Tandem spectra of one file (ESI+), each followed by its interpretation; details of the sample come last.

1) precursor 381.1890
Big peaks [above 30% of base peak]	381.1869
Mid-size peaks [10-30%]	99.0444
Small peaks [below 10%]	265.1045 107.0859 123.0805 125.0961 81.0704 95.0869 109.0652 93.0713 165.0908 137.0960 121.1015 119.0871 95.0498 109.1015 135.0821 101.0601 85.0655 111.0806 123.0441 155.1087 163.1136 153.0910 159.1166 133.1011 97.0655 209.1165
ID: Small ions: 159.1166 C12H15+, 125.0961 C8H13O+, 123.0805 C8H11O+, 123.0441 C7H7O2+, 121.1015 C9H13+, 111.0806 C7H11O+, 109.1015 C8H13+, 109.0652 C7H9O+, 107.0859 C8H11+, 101.0601 C5H9O2+, 99.0444 C5H7O2+, 97.0655 C6H9O+, 95.0498 C6H7O+, 85.0655 C5H9O+, 81.0704 C6H9+. No confident formula. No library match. tR 3.6 min.

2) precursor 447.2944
Big peaks [above 30% of base peak]	447.2933 [precursor]
Mid-size peaks [10-30%]	125.0962 [C8H13O+] 135.0804 [C9H11O+]
Small peaks [below 10%]	209.1172 [C12H17O3+] 133.1011 107.0858 [C8H11+] 99.0445 [C5H7O2+] 143.1067 [C8H15O2+] 81.0705 [C6H9+] 227.1311 123.0807 [C8H11O+] 189.1146 245.1421 109.1015 [C8H13+] 97.1017 [C7H13+] 151.1118 [C10H15O+] 161.0959 [C11H13O+] 109.0663 173.0962 [C12H13O+] 93.0703 [C7H9+] 85.0653 [C5H9O+] 333.1728 95.0860 [C7H11+] 431.2595 153.0912 [C9H13O2+] 99.0810 [C6H11O+] 165.0908 [C10H13O2+] 121.1013 [C9H13+]
ID: Best ion formula, uncertain: C21H44NaO8+. Another ion of the same compound would help confirm this. tR 3.7 min.

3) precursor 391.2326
Big peaks [above 30% of base peak]	149.0232 [C8H5O3+] 83.0861 [C6H11+] 373.2222 [C19H33O7+ (loss of H2O)]
Mid-size peaks [10-30%]	125.0962 [C8H13O+] 175.0964 [C8H15O4+] 245.1378 [C12H21O5+ (loss of C7H14O3)] 271.1148 111.0807 [C7H11O+] 271.1900 [C15H27O4+ (loss of C4H8O4)] 217.1431 [C11H21O4+ (loss of C8H14O4)] 97.1016 [C7H13+] 189.1119 [C9H17O4+] 231.1220 [C11H19O5+ (loss of C8H16O3)] 213.1118 [C11H17O4+ (loss of C8H18O4)] 203.1274 [C10H19O4+ (loss of C9H16O4)] 227.1273 [C12H19O4+ (loss of C7H16O4)] 355.2114 [C19H31O6+ (loss of 2 H2O)] 107.0858 [C8H11+] 167.0338 [C8H7O4+] 157.0858 [C8H13O3+]
Small peaks [below 10%]	129.0910 [C7H13O2+] 150.0266 197.1147 374.2270 139.0751 [C8H11O2+] 272.1933 93.0703 [C7H9+] 79.0548 [C6H7+]
ID: Best ion formula, uncertain: C19H35O8+. tR 3.6 min.

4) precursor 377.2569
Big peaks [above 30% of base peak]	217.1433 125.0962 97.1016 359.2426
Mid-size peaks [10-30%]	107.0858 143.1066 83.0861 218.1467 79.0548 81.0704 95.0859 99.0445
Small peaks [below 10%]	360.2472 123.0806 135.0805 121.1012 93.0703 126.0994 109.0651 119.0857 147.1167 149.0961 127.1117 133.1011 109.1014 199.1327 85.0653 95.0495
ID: Small ions: 149.0961 C10H13O+, 147.1167 C11H15+, 135.0805 C9H11O+, 127.1117 C8H15O+, 125.0962 C8H13O+, 123.0806 C8H11O+, 121.1012 C9H13+, 119.0857 C9H11+, 109.1014 C8H13+, 109.0651 C7H9O+, 107.0858 C8H11+, 99.0445 C5H7O2+, 97.1016 C7H13+, 95.0859 C7H11+, 95.0495 C6H7O+, 93.0703 C7H9+, 85.0653 C5H9O+, 83.0861 C6H11+, 81.0704 C6H9+, 79.0548 C6H7+. No confident formula. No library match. tR 3.6 min.

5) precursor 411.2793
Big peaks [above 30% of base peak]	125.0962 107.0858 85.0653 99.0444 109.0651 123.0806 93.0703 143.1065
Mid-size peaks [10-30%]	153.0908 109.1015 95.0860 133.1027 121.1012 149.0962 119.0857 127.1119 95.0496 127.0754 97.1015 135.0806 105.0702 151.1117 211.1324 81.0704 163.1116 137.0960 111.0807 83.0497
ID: Small ions: 149.0962 C10H13O+, 135.0806 C9H11O+, 127.1119 C8H15O+, 127.0754 C7H11O2+, 125.0962 C8H13O+, 123.0806 C8H11O+, 121.1012 C9H13+, 119.0857 C9H11+, 111.0807 C7H11O+, 109.1015 C8H13+, 109.0651 C7H9O+, 107.0858 C8H11+, 105.0702 C8H9+, 99.0444 C5H7O2+, 97.1015 C7H13+, 95.0860 C7H11+, 95.0496 C6H7O+, 93.0703 C7H9+, 85.0653 C5H9O+, 83.0497 C5H7O+, 81.0704 C6H9+. No confident formula. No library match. tR 3.7 min.

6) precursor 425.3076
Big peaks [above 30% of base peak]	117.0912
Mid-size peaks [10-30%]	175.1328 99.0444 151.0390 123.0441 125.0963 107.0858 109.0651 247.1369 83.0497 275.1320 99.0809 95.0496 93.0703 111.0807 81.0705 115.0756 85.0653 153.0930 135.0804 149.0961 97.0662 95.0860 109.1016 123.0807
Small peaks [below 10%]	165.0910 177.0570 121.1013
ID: Small ions: 149.0961 C10H13O+, 135.0804 C9H11O+, 125.0963 C8H13O+, 123.0807 C8H11O+, 123.0441 C7H7O2+, 121.1013 C9H13+, 117.0912 C6H13O2+, 115.0756 C6H11O2+, 111.0807 C7H11O+, 109.1016 C8H13+, 109.0651 C7H9O+, 107.0858 C8H11+, 99.0809 C6H11O+, 99.0444 C5H7O2+, 95.0860 C7H11+, 95.0496 C6H7O+, 93.0703 C7H9+, 85.0653 C5H9O+, 83.0497 C5H7O+, 81.0705 C6H9+. Candidate ion formulas, none certain: C25H45O3S+ (score 0.31, explains 91%). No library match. tR 3.6 min.

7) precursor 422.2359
Big peaks [above 30% of base peak]	227.1274 [C12H19O4+ (loss of C7H17NO5)] 387.2010 [C19H31O8+ (loss of H2O + NH3)] 229.1432 [C12H21O4+ (loss of C7H15NO5)] 125.0962 [C8H13O+] 189.1120 [C9H17O4+] 143.0702 [C7H11O3+] 199.0994 [C13H13NO+•] 245.1376 [C12H21O5+ (loss of C7H15NO4)] 123.0435 [C7H7O2+] 269.1744 [C15H25O4+ (loss of C4H11NO5)]
Mid-size peaks [10-30%]	217.1102 [C13H15NO2+•] 107.0859 [C8H11+] 109.1015 [C8H13+] 97.1027 99.0444 [C5H7O2+] 388.2044 93.0703 [C7H9+] 95.0870 81.0712 228.1347 97.0652 [C6H9O+] 111.0820 135.0804 [C9H11O+] 173.1177 [C9H17O3+] 83.0869 89.0602 [C4H9O2+] 123.0806 [C8H11O+] 161.0828 [C10H11NO+•]
ID: Best ion formula, uncertain: C19H36NO9+. A better scan would help confirm this. tR 3.6 min.

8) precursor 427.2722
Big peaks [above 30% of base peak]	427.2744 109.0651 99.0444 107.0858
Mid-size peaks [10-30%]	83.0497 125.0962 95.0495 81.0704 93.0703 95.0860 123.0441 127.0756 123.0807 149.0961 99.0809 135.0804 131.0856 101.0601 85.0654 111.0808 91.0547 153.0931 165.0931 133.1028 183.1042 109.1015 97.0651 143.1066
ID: Small ions: 149.0961 C10H13O+, 131.0856 C10H11+, 127.0756 C7H11O2+, 125.0962 C8H13O+, 123.0807 C8H11O+, 123.0441 C7H7O2+, 111.0808 C7H11O+, 109.1015 C8H13+, 109.0651 C7H9O+, 107.0858 C8H11+, 101.0601 C5H9O2+, 99.0809 C6H11O+, 99.0444 C5H7O2+, 97.0651 C6H9O+, 95.0860 C7H11+, 95.0495 C6H7O+, 93.0703 C7H9+, 91.0547 C7H7+, 85.0654 C5H9O+, 83.0497 C5H7O+, 81.0704 C6H9+. Possible markers: 91.0547 (benzyl or tropylium). No confident formula. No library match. tR 3.6 min.

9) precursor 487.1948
Big peaks [above 30% of base peak]	325.1430 [C20H21O4+ (loss of C6H10O5)]
Mid-size peaks [10-30%]	326.1463 133.0648 [C9H9O+] 107.0495 [C7H7O+] 177.0545 [C10H9O3+] 178.0622 [C10H10O3+•] 153.0545 [C8H9O3+] 191.0702 [C11H11O3+]
Small peaks [below 10%]	147.0804 [C10H11O+] 179.0701 [C10H11O3+] 185.0959 [C13H13O+] 89.0602 [C4H9O2+] 271.0960 [C16H15O4+] 147.0441 [C9H7O2+] 219.1046 161.0960 125.0961 193.0862 245.0806 133.0858 137.0597 187.0780 107.0871 105.0702 121.0663 165.0547 99.0444 447.3457
ID: Best ion formula, uncertain: C26H31O9+. A better scan would help confirm this. tR 3.7 min.

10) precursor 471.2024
Big peaks [above 30% of base peak]	309.1481 [C20H21O3+ (loss of C6H10O5)]
Mid-size peaks [10-30%]	310.1515 137.0597 [C8H9O2+] 162.0674 [C10H10O2+•] 133.0648 [C9H9O+] 161.0597 [C10H9O2+] 107.0495 [C7H7O+] 235.0751 [C16H11O2+]
Small peaks [below 10%]	267.1011 [C17H15O3+] 277.1219 [C19H17O2+ (loss of C7H14O6)] 185.0960 [C13H13O+] 163.0752 [C10H11O2+] 229.0856 [C14H13O3+] 147.0458 147.0804 [C10H11O+] 255.1013 [C16H15O3+] 105.0702 [C8H9+] 249.1271 [C18H17O+] 117.0913 [C6H13O2+] 157.0669 131.0493 [C9H7O+] 89.0602 [C4H9O2+] 131.0856 175.0754 125.0961 93.0704 107.0858 157.1009
ID: Best ion formula, uncertain: C26H31O8+. tR 3.6 min.

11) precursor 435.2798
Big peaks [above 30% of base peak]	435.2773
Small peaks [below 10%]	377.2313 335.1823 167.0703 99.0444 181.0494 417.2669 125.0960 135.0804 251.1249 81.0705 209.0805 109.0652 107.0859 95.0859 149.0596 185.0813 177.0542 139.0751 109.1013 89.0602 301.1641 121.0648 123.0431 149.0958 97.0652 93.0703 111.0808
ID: Small ions: 135.0804 C9H11O+, 121.0648 C8H9O+, 111.0808 C7H11O+, 109.1013 C8H13+, 109.0652 C7H9O+, 107.0859 C8H11+, 99.0444 C5H7O2+, 97.0652 C6H9O+, 95.0859 C7H11+, 93.0703 C7H9+, 89.0602 C4H9O2+, 81.0705 C6H9+. Possible markers: 89.0602 (polyethylene glycol unit). No confident formula. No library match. tR 3.6 min.

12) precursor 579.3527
Big peaks [above 30% of base peak]	579.3555 [precursor] 89.0602 133.0859
Mid-size peaks [10-30%]	87.0446 [C4H7O2+] 177.1122 102.0680
Small peaks [below 10%]	80.0550 353.1082 124.0809 167.0702 [C9H11O3+] 99.0445 [C5H7O2+] 465.2824 101.0602 [C5H9O2+] 125.0978 146.0938 221.1416 107.0872 463.2686 [C26H39O7+ (loss of C6H12O2)] 355.1179 447.3488 [C28H47O4+ (loss of C4H4O5)] 113.0613 184.0759 181.0518 109.0663 123.0821 165.0926 95.0870 97.0662
ID: Best ion formula, uncertain: C32H51O9+. A better scan would help confirm this. tR 3.7 min.

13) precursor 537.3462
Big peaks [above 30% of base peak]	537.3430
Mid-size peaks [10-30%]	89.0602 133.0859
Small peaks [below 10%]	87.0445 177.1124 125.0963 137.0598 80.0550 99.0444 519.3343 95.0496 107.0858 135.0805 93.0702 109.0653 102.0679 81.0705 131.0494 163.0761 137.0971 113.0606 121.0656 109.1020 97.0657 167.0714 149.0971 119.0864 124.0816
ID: Small ions: 135.0805 C9H11O+, 125.0963 C8H13O+, 121.0656 C8H9O+, 119.0864 C9H11+, 109.1020 C8H13+, 109.0653 C7H9O+, 107.0858 C8H11+, 99.0444 C5H7O2+, 95.0496 C6H7O+, 93.0702 C7H9+, 89.0602 C4H9O2+, 87.0445 C4H7O2+, 81.0705 C6H9+. Possible markers: 89.0602 (polyethylene glycol unit). Candidate ion formulas, none certain: C27H53O8S+ (score 0.11, explains 88%). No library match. tR 3.7 min.

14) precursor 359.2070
Big peaks [above 30% of base peak]	179.1065 [C11H15O2+ (loss of C7H16O5)] 137.0597 [C8H9O2+] 265.1431 [C15H21O4+ (loss of C3H10O3)] 125.0963 [C8H13O+] 133.1012 97.1016 [C7H13+] 207.1015 225.1119 [C12H17O4+ (loss of C6H14O3)] 107.0858 [C8H11+] 119.0858 [C9H11+] 79.0556 161.0960 [C11H13O+ (loss of C7H18O6)] 197.1170 [C11H17O3+ (loss of C7H14O4)]
Mid-size peaks [10-30%]	251.1640 [C15H23O3+ (loss of C3H8O4)] 81.0705 [C6H9+] 117.0912 [C6H13O2+] 167.0704 [C9H11O3+ (loss of C9H20O4)] 83.0861 [C6H11+] 95.0859 [C7H11+] 283.1585 243.1267 93.0703 [C7H9+] 266.1468 135.0821 143.1086 341.2020 91.0556 99.0444 [C5H7O2+]
ID: Best ion formula, uncertain: C18H31O7+. Another ion of the same compound would help confirm this. tR 3.6 min.

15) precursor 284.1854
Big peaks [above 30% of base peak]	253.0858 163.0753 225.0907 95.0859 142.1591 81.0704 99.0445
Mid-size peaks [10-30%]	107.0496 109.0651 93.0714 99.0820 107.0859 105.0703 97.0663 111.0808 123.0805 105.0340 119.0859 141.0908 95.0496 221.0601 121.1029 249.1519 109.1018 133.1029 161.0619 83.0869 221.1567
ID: Ion formula C15H26NO4+; adduct and structure open. Much of the strong signal is not assigned to this ion. tR 3.7 min.

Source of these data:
Listed for the study as a whole: Homo sapiens, environmental samples
MS platform: Orbitrap (Q-Exactive)
Study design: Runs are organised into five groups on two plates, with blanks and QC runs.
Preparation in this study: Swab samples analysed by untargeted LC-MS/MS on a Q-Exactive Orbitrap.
Material: swab
